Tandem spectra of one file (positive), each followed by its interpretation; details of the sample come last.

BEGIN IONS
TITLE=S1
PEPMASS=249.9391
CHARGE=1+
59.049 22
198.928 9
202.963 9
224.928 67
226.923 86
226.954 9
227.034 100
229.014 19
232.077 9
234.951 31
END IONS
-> Not annotated. Observed at 0.4 min.

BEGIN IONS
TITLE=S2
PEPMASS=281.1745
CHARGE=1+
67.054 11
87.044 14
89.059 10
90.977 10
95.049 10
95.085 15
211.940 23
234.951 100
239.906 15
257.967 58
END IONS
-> Peaks explained: 95.085 C7H11+, 95.049 C6H7O+, 87.044 C4H7O2+, 67.054 C5H7+. Tentative composition C16H25O4+. Some main peaks are unassigned, so the spectrum may be mixed. Observed at 1.5 min.

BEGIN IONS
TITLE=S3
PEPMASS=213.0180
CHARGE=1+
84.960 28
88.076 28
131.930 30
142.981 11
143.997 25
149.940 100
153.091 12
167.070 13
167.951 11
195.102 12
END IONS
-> Unassigned. Observed at 1.7 min.

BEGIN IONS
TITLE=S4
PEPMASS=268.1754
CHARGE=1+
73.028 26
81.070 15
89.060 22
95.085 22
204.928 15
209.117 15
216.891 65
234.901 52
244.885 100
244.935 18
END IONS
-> Main product ions: 95.085 C7H11+, 89.060 C4H9O2+, 81.070 C6H9+, 73.028 C3H5O2+. Tentative composition C11H26NO6+. Some main peaks are unassigned, so the spectrum may be mixed. Observed at 2.0 min.

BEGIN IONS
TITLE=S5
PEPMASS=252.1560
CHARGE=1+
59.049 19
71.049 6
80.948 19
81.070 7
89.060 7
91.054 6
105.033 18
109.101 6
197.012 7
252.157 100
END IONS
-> By mass alone: 109.101 C8H13+, 89.060 C4H9O2+, 81.070 C6H9+, 71.049 C4H7O+, 59.049 C3H7O+. Observed at 3.0 min.

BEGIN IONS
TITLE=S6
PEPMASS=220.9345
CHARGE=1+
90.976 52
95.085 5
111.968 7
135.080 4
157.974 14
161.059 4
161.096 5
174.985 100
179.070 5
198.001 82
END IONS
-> Likely inorganic or metal-containing ion. Estimated probability 0.80. Observed at 3.9 min.

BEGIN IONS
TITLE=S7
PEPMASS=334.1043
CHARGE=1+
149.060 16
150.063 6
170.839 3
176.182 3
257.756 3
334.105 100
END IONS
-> Ion C18H17NNaO4+, likely [M+Na]+ of C18H17NO4; structure open. Another ion of the same compound would help confirm this. Estimated probability 0.88. Observed at 4.6 min.

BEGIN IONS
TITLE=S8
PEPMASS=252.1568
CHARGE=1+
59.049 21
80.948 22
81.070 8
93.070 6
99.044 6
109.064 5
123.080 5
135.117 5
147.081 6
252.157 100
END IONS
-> Ion C12H23NNaO3+, likely [M+Na]+ of C12H23NO3; structure open. Another ion of the same compound would help confirm this. Estimated probability 0.90. Observed at 4.6 min.

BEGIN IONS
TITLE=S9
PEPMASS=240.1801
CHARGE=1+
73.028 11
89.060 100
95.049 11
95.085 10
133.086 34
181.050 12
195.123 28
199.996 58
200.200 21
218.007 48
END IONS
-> Mass differences fit C2H7N to 195.123. Ion C10H26NO5+, likely [M+NH4]+ of C10H22O5; structure open. Some main peaks are unassigned, so the spectrum may be mixed. Observed at 4.7 min.

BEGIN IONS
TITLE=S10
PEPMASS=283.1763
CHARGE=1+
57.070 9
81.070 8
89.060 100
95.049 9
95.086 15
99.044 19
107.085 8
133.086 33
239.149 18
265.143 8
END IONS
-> Formula candidates: C13H23N4O3+, score 0.64. If right, neutral C13H22N4O3, [M+H]+. If C13H23N4O3+: assigned ions: 99.044 C5H7O2+, 95.086 C7H11+. Observed at 5.8 min.

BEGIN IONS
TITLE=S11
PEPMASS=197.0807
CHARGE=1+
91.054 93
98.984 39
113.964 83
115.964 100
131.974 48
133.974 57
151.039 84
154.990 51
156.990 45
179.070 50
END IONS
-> Mass differences fit H2O to 179.070, C2H6O to 151.039. The ion is C10H13O4+. Observed at 6.4 min.

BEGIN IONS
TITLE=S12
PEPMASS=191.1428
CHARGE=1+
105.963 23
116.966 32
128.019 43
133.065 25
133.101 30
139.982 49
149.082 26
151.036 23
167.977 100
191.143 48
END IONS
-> The ion is C13H19O+. Another ion of the same compound would help confirm this. Some main peaks are unassigned, so the spectrum may be mixed. Observed at 7.4 min.

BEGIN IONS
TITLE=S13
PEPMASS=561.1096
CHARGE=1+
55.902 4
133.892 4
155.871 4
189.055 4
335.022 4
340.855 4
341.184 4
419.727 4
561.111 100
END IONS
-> Likely inorganic or metal-containing ion. Estimated probability 0.65. Observed at 7.5 min.

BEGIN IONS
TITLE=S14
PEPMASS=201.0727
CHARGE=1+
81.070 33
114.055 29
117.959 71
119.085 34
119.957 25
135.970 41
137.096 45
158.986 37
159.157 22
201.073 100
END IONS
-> Tentative composition C7H14NaO5+. The call may need more than this one scan. Some main peaks are unassigned, so the spectrum may be mixed. Observed at 7.6 min.

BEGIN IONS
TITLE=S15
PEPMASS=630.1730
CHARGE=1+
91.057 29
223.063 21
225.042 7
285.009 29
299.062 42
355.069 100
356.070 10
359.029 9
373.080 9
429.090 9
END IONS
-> Likely siloxane background ion. Estimated probability 0.95. Observed at 8.1 min.

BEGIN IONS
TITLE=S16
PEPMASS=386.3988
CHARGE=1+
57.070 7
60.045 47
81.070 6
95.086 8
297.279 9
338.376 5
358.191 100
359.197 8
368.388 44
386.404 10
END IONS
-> Mass differences fit H2O to 368.388. Main product ions: 368.388 C24H50NO+, 60.045 C2H6NO+. Tentative composition C24H52NO2+. Observed at 8.3 min.

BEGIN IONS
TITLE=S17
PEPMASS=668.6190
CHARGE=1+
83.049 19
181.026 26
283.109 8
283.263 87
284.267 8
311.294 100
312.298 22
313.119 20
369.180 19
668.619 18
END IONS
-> Formula candidates: C41H82NO5+, score 0.52. If right, neutral C41H78O5, [M+NH4]+. If C41H82NO5+: fragment formulas: 311.294 C20H39O2+, 283.263 C18H35O2+. Observed at 8.4 min.

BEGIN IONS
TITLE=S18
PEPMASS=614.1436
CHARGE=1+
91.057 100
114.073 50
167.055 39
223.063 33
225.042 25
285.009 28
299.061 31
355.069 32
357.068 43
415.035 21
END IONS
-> Unknown. Observed at 9.0 min.

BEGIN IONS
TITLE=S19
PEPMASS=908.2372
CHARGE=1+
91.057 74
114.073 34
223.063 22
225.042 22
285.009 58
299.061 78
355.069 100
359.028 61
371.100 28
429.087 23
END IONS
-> Likely siloxane background ion. Estimated probability 0.95. Observed at 9.8 min.

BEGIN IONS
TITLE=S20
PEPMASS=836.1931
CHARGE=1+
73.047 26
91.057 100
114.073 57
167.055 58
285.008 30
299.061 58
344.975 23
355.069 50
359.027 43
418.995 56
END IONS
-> Likely siloxane background ion. Estimated probability 0.95. Observed at 10.0 min.

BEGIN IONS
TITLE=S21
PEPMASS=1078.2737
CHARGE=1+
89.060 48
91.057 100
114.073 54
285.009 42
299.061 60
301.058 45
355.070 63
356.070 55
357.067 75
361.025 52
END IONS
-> By mass alone: 89.060 C4H9O2+. Observed at 10.3 min.

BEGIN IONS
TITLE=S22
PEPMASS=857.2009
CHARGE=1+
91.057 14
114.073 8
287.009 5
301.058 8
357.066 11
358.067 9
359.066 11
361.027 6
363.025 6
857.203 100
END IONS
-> No confident match or formula. Observed at 10.4 min.

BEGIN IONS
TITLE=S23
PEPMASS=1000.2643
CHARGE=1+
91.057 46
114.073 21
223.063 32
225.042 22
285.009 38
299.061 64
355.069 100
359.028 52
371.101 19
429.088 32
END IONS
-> Likely siloxane background ion. Estimated probability 0.95. Observed at 10.5 min.

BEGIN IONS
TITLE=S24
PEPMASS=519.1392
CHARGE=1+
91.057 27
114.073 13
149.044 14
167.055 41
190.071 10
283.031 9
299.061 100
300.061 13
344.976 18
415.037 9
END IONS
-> Likely siloxane background ion. Estimated probability 0.95. Observed at 10.5 min.

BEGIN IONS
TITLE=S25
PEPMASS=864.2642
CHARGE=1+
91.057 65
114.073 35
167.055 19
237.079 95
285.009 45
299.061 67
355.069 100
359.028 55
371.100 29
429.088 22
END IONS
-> Likely siloxane background ion. Estimated probability 0.95. Observed at 11.3 min.

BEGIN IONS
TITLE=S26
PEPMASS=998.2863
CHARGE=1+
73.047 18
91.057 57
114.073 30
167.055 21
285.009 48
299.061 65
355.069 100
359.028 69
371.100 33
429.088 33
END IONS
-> Likely siloxane background ion. Estimated probability 0.95. Observed at 11.5 min.

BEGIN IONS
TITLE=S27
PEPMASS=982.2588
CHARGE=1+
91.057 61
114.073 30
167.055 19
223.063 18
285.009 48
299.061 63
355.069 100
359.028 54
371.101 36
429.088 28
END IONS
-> Likely siloxane background ion. Estimated probability 0.95. Observed at 11.7 min.

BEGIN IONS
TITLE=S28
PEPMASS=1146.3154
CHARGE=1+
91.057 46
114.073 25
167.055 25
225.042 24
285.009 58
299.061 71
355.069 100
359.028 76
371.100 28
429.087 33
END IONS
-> Likely siloxane background ion. Estimated probability 0.95. Observed at 11.8 min.

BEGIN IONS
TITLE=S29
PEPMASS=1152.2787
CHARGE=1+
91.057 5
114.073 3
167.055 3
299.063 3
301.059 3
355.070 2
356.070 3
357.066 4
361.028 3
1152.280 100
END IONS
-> Unknown. Observed at 11.9 min.

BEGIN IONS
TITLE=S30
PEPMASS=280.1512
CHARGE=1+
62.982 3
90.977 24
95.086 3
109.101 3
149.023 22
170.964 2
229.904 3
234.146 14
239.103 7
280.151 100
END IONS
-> Mass differences fit CH2O2 to 234.146. By mass alone: 109.101 C8H13+, 95.086 C7H11+. Observed at 12.0 min.

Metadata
Acquired on: Q Exactive
Run type: blank
Method: C18 positive ESI Q Exactive Plus
Dataset: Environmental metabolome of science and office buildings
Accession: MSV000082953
